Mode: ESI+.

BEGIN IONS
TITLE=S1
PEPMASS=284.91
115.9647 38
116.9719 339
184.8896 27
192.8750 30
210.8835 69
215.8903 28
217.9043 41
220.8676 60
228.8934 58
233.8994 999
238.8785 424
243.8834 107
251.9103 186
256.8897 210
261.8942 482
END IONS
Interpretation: Likely inorganic or metal-containing ion. Estimated probability 0.80. It comes off at 8.2 min.

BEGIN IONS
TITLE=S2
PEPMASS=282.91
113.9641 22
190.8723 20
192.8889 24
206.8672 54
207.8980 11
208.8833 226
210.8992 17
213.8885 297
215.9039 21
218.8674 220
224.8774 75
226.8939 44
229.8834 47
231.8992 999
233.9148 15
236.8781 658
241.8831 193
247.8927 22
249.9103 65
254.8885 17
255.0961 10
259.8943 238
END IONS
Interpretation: Likely inorganic or metal-containing ion. Estimated probability 0.80. It comes off at 8.0 min.

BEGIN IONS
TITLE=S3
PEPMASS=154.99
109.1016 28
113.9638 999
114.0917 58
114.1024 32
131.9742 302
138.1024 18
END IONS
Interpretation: Likely iron adduct ion: FeC4H7N2O+. Estimated probability 0.86. It comes off at 8.3 min.

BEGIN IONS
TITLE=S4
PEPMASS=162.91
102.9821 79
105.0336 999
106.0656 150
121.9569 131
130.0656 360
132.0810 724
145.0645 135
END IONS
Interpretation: No annotation. It comes off at 8.2 min.

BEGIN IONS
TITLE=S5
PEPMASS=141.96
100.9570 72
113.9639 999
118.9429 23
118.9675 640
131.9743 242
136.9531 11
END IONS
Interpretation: Likely inorganic or metal-containing ion. Estimated probability 0.80. It comes off at 8.1 min.

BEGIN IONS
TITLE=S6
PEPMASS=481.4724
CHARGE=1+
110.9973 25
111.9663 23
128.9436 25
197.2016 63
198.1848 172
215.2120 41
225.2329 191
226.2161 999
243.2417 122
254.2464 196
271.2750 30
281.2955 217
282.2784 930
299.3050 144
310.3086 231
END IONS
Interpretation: Not annotated. It comes off at 8.3 min.

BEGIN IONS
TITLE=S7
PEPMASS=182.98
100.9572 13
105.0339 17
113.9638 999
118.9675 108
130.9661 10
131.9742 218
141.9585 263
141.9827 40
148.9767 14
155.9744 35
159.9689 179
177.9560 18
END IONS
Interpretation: Likely inorganic or metal-containing ion. Estimated probability 0.80. It comes off at 8.1 min.

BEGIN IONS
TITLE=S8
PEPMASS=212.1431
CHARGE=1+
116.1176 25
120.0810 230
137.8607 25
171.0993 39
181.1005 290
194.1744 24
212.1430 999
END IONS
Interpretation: Fragments with one fitting formula: 120.0810 C8H10N+. It comes off at 8.2 min.

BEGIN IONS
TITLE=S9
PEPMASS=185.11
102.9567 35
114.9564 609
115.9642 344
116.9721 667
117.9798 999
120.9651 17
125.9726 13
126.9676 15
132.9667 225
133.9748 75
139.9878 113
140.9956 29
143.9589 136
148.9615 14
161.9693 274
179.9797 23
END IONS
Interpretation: Likely inorganic or metal-containing ion. Estimated probability 0.80. It comes off at 8.3 min.

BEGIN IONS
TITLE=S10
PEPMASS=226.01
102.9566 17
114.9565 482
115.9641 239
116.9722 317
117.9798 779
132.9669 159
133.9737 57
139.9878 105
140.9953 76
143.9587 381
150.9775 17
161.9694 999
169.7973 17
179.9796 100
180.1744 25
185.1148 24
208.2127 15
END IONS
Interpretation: Likely inorganic or metal-containing ion. Estimated probability 0.80. It comes off at 8.2 min.

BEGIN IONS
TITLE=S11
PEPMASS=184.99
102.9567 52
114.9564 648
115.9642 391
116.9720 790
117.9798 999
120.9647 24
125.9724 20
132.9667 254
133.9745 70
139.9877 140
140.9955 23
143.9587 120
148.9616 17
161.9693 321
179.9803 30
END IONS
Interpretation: Likely inorganic or metal-containing ion. Estimated probability 0.80. It comes off at 8.1 min.

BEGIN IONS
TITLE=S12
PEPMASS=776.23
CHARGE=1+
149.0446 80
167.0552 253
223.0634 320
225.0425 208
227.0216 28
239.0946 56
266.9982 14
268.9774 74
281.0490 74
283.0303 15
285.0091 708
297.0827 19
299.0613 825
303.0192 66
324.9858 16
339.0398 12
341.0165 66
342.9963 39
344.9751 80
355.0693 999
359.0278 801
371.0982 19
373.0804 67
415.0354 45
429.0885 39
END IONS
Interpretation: Likely siloxane background ion. Estimated probability 0.95. It comes off at 8.2 min.

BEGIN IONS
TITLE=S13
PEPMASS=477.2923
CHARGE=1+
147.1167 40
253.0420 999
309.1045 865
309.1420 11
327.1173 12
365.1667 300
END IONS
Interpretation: No confident match or formula. It comes off at 8.1 min.

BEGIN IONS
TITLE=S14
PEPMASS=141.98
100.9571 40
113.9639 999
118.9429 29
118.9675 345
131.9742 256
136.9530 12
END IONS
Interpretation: Likely inorganic or metal-containing ion. Estimated probability 0.80. It comes off at 7.9 min.

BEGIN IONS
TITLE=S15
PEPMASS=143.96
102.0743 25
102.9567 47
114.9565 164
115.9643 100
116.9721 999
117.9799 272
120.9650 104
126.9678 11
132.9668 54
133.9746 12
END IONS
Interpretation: Likely inorganic or metal-containing ion. Estimated probability 0.80. It comes off at 8.2 min.

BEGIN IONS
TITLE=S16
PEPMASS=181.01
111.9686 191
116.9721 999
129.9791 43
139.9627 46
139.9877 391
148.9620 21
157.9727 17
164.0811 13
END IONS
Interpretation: Likely inorganic or metal-containing ion. Estimated probability 0.80. It comes off at 8.2 min.

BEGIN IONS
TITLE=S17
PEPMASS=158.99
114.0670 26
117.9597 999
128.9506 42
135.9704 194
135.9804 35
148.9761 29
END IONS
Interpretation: Likely inorganic or metal-containing ion. Estimated probability 0.80. It comes off at 8.1 min.

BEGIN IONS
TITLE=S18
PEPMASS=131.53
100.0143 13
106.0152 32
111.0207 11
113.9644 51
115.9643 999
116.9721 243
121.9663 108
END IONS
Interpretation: Likely inorganic or metal-containing ion. Estimated probability 0.80. It comes off at 8.3 min.

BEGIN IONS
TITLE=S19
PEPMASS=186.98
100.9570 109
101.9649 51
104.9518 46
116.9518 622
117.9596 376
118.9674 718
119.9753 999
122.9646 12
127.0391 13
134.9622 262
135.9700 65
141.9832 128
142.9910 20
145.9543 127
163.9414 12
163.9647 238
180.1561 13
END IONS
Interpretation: Likely inorganic or metal-containing ion. Estimated probability 0.80. It comes off at 8.0 min.

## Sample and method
MS platform: qExactive
Run type: blank
Method: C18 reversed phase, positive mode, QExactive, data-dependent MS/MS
Project: Fermentation Festival Samples GNPS
Keywords: Fermentation
